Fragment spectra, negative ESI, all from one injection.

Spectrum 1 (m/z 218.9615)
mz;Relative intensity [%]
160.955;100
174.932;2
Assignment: Tentatively 2,4-Dichlorophenoxyacetic acid, O=C(O)COc1ccc(Cl)cc1Cl or a related isomer (C8H6Cl2O3, [M-H]-). RT = 12.2 min Energy setting: 35.
Fragment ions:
- m/z 160.955 C6H3Cl2O-
Structure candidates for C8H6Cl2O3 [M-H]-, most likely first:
- 2,4-Dichlorophenoxyacetic acid, O=C(O)COc1ccc(Cl)cc1Cl (0.33)
- not listed (0.67)

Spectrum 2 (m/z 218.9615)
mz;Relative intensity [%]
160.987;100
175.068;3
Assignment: Ion formula probably C8H5Cl2O3-. This scan alone may not settle the call. Some main peaks are unassigned, so the spectrum may be mixed. RT = 12.1 min Energy setting: 35.

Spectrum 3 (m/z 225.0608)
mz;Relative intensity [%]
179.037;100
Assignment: Ion formula probably C7H13O8-. This ion alone may not settle the call. Some main peaks are unassigned, so the spectrum may be mixed. RT = 12.0 min Energy setting: 35.

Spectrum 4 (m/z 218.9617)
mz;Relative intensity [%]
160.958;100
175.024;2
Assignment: Tentatively 2,4-Dichlorophenoxyacetic acid, O=C(O)COc1ccc(Cl)cc1Cl or a related isomer (C8H6Cl2O3, [M-H]-). RT = 12.3 min Energy setting: 35.
Fragment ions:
- m/z 160.958 C6H3Cl2O-
Structure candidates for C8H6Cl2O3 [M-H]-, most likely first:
- 2,4-Dichlorophenoxyacetic acid, O=C(O)COc1ccc(Cl)cc1Cl (0.31)
- not listed (0.69)

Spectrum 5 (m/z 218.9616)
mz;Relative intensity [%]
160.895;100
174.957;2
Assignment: Composition C8H5Cl2O3-; not identified further. This scan alone may not settle the call. Some main peaks are unassigned, so the spectrum may be mixed. RT = 12.2 min Energy setting: 35.

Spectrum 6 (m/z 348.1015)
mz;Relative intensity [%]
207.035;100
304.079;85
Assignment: Tentatively Ampicillin, CC1(C)SC2C(NC(=O)C(N)c3ccccc3)C(=O)N2C1C(=O)O or a related isomer (C16H19N3O4S, [M-H]-). This scan alone may not settle the call. RT = 12.3 min Energy setting: 35.
Fragment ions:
- m/z 304.079 C14H14N3O3S-
Structure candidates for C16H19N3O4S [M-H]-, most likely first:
- Ampicillin, CC1(C)SC2C(NC(=O)C(N)c3ccccc3)C(=O)N2C1C(=O)O (0.68)
- Penicillin T, CC1(C)SC2C(NC(=O)Cc3ccc(N)cc3)C(=O)N2C1C(=O)O (0.03)
- not listed (0.29)

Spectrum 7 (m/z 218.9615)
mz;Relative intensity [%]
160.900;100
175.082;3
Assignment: Composition C8H5Cl2O3-; not identified further. This scan alone may not settle the call. Some main peaks are unassigned, so the spectrum may be mixed. RT = 12.0 min Energy setting: 35.

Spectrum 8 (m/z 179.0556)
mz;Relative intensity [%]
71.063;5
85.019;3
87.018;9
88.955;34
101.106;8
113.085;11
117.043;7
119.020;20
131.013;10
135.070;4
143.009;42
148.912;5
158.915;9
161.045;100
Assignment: Ion formula probably C6H11O6-. Some main peaks are unassigned, so the spectrum may be mixed. RT = 12.1 min Energy setting: 35.

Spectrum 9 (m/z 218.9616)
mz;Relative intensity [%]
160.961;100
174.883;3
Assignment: Composition C8H5Cl2O3-; not identified further. This scan alone may not settle the call. Some main peaks are unassigned, so the spectrum may be mixed. RT = 12.2 min Energy setting: 35.

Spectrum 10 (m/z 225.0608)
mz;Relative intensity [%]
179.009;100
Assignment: Ion formula probably C7H13O8-. This ion alone may not settle the call. Some main peaks are unassigned, so the spectrum may be mixed. RT = 12.1 min Energy setting: 35.

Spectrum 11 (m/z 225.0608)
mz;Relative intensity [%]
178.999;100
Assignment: Ion formula probably C7H13O8-. This ion alone may not settle the call. Some main peaks are unassigned, so the spectrum may be mixed. RT = 12.1 min Energy setting: 35.

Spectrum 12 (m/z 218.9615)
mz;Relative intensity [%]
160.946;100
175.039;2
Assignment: Ion formula probably C8H5Cl2O3-. This scan alone may not settle the call. Some main peaks are unassigned, so the spectrum may be mixed. RT = 12.1 min Energy setting: 35.

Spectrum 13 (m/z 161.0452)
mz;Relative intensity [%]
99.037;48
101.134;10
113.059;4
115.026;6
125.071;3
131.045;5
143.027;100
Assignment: Ion formula probably C6H9O5-. This scan alone may not settle the call. Some main peaks are unassigned, so the spectrum may be mixed. RT = 12.3 min Energy setting: 35.

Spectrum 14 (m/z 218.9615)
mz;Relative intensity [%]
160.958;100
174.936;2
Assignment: Ion formula probably C8H5Cl2O3-. Some main peaks are unassigned, so the spectrum may be mixed. RT = 12.1 min Energy setting: 35.

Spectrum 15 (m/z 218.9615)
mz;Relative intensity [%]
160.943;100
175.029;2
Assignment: Ion formula probably C8H5Cl2O3-. Some main peaks are unassigned, so the spectrum may be mixed. RT = 12.1 min Energy setting: 35.

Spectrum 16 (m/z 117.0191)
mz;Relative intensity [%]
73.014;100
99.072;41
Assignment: Ion formula probably C4H5O4-. Some main peaks are unassigned, so the spectrum may be mixed. RT = 12.0 min Energy setting: 35.

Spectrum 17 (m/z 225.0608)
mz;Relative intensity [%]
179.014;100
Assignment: Ion formula probably C7H13O8-. This ion alone may not settle the call. Some main peaks are unassigned, so the spectrum may be mixed. RT = 12.1 min Energy setting: 35.

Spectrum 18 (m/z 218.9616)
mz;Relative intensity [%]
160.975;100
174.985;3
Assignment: Ion formula probably C8H5Cl2O3-. Some main peaks are unassigned, so the spectrum may be mixed. RT = 12.0 min Energy setting: 35.

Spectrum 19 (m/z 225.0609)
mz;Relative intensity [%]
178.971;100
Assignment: Ion formula probably C7H13O8-. This ion alone may not settle the call. Some main peaks are unassigned, so the spectrum may be mixed. RT = 12.2 min Energy setting: 35.

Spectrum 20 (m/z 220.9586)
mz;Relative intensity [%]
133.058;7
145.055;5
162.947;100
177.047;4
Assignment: Composition C8H5Cl2O3-; not identified further. The selected precursor is its M+2 isotope peak. RT = 12.0 min Energy setting: 35.

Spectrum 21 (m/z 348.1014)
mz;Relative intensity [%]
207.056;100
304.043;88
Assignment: Tentatively Ampicillin, CC1(C)SC2C(NC(=O)C(N)c3ccccc3)C(=O)N2C1C(=O)O or a related isomer (C16H19N3O4S, [M-H]-). This scan alone may not settle the call. RT = 12.2 min Energy setting: 35.
Fragment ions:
- m/z 207.056 C13H7N2O-
Structure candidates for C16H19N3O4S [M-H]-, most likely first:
- Ampicillin, CC1(C)SC2C(NC(=O)C(N)c3ccccc3)C(=O)N2C1C(=O)O (0.68)
- Penicillin T, CC1(C)SC2C(NC(=O)Cc3ccc(N)cc3)C(=O)N2C1C(=O)O (0.03)
- not listed (0.29)

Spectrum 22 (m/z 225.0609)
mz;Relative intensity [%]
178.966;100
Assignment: Ion formula probably C7H13O8-. This ion alone may not settle the call. Some main peaks are unassigned, so the spectrum may be mixed. RT = 12.2 min Energy setting: 35.

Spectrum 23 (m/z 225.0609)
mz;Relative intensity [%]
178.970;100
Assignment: Ion formula probably C7H13O8-. This ion alone may not settle the call. Some main peaks are unassigned, so the spectrum may be mixed. RT = 12.0 min Energy setting: 35.

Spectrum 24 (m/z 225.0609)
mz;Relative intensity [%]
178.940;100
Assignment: Ion formula probably C7H13O8-. This ion alone may not settle the call. Some main peaks are unassigned, so the spectrum may be mixed. RT = 12.0 min Energy setting: 35.

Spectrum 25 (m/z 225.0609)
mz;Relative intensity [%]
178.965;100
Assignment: Ion formula probably C7H13O8-. This ion alone may not settle the call. Some main peaks are unassigned, so the spectrum may be mixed. RT = 12.2 min Energy setting: 35.

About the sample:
Listed for the study as a whole: Jatropha curcas, blank sample
MS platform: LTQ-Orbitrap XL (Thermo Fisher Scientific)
Sample metadata: organism: Jatropha curcas; tissue: fruit; isolate: KDRI2022_SE15_JC0002; dev stage: stage 2
Title: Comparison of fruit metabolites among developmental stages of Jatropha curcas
